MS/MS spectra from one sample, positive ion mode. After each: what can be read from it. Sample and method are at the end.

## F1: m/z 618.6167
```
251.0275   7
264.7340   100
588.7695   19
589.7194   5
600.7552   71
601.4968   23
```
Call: Composition C41H80NO2+; not identified further. This scan alone may not settle the call. Much of the strong signal is not assigned to this ion. Retention time: 1497 s.

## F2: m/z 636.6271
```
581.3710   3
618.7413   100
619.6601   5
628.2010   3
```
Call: Ion formula probably C41H82NO3+. This scan alone may not settle the call. Much of the strong signal is not assigned to this ion. Retention time: 1499 s.

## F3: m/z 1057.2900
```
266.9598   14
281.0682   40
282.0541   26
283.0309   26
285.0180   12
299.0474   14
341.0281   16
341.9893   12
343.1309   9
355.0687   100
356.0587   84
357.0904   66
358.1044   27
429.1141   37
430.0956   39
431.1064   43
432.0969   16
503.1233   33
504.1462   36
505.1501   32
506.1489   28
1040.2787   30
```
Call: Reads as siloxane background ion. This scan alone may not settle the call. Retention time: 1507 s.

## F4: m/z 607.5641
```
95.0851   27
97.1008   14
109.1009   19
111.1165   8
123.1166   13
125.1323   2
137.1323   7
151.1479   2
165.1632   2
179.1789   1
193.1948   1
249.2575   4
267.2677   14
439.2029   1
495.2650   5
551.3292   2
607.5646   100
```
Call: Composition C39H75O4+; not identified further. Likely class: Glycerolipids. Retention time: 1510 s.
Peak assignments: 95.0851: C7H11+; 97.1008: C7H13+; 109.1009: C8H13+; 111.1165: C8H15+; 123.1166: C9H15+; 125.1323: C9H17+; 137.1323: C10H17+; 151.1479: C11H19+; 165.1632: C12H21+; 193.1948: C14H25+; 249.2575: C18H33+; 267.2677: C18H35O+; 607.5646: C39H75O4+ (precursor)

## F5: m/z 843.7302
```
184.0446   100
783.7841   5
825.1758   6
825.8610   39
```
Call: Ion formula probably C49H100N2O6P+. This scan alone may not settle the call. Retention time: 1512 s.

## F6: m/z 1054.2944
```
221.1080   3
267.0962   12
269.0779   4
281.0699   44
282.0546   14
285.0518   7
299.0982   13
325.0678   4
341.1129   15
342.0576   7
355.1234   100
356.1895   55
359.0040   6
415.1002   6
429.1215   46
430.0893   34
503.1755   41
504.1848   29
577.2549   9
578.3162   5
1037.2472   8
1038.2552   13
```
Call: Reads as siloxane background ion. This scan alone may not settle the call. Retention time: 1517 s.

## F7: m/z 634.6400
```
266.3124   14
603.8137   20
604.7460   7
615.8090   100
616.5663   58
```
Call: Reads as inorganic or metal-containing ion. Retention time: 1521 s.

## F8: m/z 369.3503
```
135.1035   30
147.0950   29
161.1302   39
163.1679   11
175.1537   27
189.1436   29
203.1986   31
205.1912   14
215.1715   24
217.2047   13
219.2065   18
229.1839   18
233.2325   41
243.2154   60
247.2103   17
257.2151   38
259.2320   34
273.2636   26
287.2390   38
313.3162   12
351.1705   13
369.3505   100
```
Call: Composition C27H45+; not identified further. This scan alone may not settle the call. Much of the strong signal is not assigned to this ion. Retention time: 1524 s.

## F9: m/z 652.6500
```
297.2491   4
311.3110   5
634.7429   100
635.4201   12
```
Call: Ion formula probably C42H84NO3+. The selected precursor is its M+2 isotope peak. Retention time: 1526 s.

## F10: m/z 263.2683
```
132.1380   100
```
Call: Ion formula probably C14H35N2O2+. Retention time: 1526 s.
Peak assignments: 132.1380: C7H18NO+

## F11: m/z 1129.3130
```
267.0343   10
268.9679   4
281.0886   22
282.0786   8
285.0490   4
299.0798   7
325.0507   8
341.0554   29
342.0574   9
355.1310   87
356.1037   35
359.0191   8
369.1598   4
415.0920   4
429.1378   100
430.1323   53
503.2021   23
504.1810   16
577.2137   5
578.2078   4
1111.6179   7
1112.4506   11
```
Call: Reads as siloxane background ion. This scan alone may not settle the call. Retention time: 1530 s.

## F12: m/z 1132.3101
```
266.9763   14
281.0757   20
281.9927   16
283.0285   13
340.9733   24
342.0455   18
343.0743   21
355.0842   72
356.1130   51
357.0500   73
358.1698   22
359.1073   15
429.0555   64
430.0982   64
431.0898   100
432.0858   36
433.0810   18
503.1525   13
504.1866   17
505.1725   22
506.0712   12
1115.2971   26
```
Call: Reads as siloxane background ion. This scan alone may not settle the call. Retention time: 1532 s.

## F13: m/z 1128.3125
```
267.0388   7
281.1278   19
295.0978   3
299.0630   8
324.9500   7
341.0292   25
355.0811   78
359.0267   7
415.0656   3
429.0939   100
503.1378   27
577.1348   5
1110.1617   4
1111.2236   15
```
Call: Reads as siloxane background ion. This scan alone may not settle the call. Retention time: 1541 s.

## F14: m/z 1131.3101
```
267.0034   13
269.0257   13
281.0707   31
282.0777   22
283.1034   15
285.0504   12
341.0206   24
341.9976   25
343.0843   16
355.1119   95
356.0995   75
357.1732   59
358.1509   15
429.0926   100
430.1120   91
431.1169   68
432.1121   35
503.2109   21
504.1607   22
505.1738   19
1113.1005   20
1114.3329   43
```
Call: Reads as siloxane background ion. This scan alone may not settle the call. Retention time: 1542 s.

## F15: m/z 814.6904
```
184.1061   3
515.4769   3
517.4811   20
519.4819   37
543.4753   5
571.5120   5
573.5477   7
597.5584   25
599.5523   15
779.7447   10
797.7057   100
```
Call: Ion formula probably C51H92NO6+. This scan alone may not settle the call. Much of the strong signal is not assigned to this ion. Retention time: 1549 s.

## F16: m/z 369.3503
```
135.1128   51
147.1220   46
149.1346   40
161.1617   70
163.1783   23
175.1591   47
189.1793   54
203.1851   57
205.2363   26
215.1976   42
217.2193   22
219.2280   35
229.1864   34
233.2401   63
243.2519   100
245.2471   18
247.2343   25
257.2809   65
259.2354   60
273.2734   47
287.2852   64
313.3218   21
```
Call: Composition C27H45+; not identified further. This scan alone may not settle the call. Much of the strong signal is not assigned to this ion. Retention time: 1549 s.

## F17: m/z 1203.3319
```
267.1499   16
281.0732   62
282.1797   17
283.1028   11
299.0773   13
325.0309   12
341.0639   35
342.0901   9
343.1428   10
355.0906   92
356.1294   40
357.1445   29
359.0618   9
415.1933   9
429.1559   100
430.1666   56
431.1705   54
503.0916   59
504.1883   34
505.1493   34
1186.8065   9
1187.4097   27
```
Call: Reads as siloxane background ion. This scan alone may not settle the call. Retention time: 1551 s.

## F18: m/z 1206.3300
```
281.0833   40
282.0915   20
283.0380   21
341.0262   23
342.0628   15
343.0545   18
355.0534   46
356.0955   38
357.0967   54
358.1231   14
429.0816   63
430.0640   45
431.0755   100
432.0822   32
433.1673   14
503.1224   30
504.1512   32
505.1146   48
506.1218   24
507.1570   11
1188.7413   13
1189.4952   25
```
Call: Reads as siloxane background ion. This scan alone may not settle the call. Retention time: 1554 s.

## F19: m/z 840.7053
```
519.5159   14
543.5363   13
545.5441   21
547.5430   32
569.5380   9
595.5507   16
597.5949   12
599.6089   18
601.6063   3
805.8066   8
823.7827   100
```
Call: Ion formula probably C53H94NO6+. This scan alone may not settle the call. Much of the strong signal is not assigned to this ion. Retention time: 1560 s.

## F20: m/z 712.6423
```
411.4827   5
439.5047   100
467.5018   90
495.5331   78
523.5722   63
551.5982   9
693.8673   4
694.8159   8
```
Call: Ion formula probably C43H86NO6+. This scan alone may not settle the call. Retention time: 1561 s.

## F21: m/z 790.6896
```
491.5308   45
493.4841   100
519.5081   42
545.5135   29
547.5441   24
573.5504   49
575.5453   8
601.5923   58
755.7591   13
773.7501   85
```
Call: Ion formula probably C49H92NO6+. Retention time: 1568 s.

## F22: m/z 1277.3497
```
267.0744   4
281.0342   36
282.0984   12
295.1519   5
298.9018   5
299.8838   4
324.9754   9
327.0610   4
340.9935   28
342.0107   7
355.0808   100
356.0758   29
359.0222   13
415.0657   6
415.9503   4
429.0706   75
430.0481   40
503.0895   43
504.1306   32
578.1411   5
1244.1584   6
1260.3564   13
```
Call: Reads as siloxane background ion. This scan alone may not settle the call. Retention time: 1571 s.

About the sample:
MS platform: LTQ Velos ETD
Preparation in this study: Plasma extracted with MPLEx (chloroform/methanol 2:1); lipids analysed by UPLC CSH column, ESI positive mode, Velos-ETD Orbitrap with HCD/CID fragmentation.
Method: LC-MS/MS lipidomics, positive mode
Run type: pooled QC
Study: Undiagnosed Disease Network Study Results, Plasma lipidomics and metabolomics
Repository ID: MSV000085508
